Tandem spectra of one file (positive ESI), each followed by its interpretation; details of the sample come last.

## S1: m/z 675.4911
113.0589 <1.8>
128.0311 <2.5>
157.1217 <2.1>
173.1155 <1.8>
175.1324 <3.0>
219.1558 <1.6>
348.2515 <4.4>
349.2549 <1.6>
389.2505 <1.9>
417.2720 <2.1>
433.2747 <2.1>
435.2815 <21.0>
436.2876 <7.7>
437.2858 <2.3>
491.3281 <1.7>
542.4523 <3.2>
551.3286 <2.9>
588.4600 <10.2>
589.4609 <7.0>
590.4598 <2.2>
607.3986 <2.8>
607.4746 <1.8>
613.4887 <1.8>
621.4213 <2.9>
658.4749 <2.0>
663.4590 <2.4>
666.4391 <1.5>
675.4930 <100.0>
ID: Tentatively CC(C)CCCCCCCC=CCCC(=O)OC(CCCCCCCCCCCC(C)C)CC(=O)NCC(=O)NC(CO)C(=O)O or a related isomer (C37H68N2O7, [M+Na]+). Likely class: Carboxylic acids and derivatives. Confidence 0.51. RT = 675 s.
Ranked candidates for C37H68N2O7 [M+Na]+: 0.41 CC(C)CCCCCCCC=CCCC(=O)OC(CCCCCCCCCCCC(C)C)CC(=O)NCC(=O)NC(CO)C(=O)O | 0.10 CCCCCC=CCCCCCCCC(=O)OC(CCCCCCCC)CCCCCCCC(=O)NCC(=O)NC(CO)C(=O)O | 0.04 CCCCCC=CCCCCCCCC(=O)OC(CCCCCCC)CCCCCCCCC(=O)NCC(=O)NC(CO)C(=O)O (in silico) | 0.45 something else

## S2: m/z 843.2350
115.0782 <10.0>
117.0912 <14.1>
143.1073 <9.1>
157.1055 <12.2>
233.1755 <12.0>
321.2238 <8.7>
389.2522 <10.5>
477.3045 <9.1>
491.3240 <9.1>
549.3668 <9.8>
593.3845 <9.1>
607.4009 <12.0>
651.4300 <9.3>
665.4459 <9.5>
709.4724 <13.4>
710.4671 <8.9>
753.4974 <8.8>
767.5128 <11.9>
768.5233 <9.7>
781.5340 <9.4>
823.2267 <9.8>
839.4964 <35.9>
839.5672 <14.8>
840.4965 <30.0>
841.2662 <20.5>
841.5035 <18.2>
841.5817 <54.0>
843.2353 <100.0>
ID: Losses from the precursor: HF to 823.2267. By mass alone: 143.1073 C8H15O2+. Formula: undetermined. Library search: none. RT = 696 s

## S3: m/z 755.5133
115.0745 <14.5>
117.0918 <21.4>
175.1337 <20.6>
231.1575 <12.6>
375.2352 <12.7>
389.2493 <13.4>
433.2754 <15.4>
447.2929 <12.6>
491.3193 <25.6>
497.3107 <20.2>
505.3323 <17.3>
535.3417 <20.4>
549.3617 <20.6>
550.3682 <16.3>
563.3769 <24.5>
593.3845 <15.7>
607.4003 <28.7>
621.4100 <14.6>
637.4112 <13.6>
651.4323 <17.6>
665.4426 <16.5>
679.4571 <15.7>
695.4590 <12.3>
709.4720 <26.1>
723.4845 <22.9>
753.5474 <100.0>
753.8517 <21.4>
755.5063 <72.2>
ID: Losses from the precursor: CH4O to 723.4845, C2H6O to 709.4720. By mass alone: 117.0918 C6H13O2+. Formula: undetermined. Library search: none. RT = 654 s

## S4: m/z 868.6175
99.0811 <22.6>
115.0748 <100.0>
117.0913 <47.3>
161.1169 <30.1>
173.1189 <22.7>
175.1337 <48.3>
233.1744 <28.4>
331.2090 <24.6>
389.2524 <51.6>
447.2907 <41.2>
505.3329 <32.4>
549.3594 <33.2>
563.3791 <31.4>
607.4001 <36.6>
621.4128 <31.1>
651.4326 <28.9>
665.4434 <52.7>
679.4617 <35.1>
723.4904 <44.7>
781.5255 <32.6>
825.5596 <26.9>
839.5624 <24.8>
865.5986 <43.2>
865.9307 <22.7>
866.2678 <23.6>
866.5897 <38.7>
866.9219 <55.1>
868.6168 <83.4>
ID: By mass alone: 117.0913 C6H13O2+, 99.0811 C6H11O+. Formula: undetermined. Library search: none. RT = 649 s

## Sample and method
Source: Cyanobacteria
MS platform: maXis
Study: Cyanobacteria Plate 32 33 34
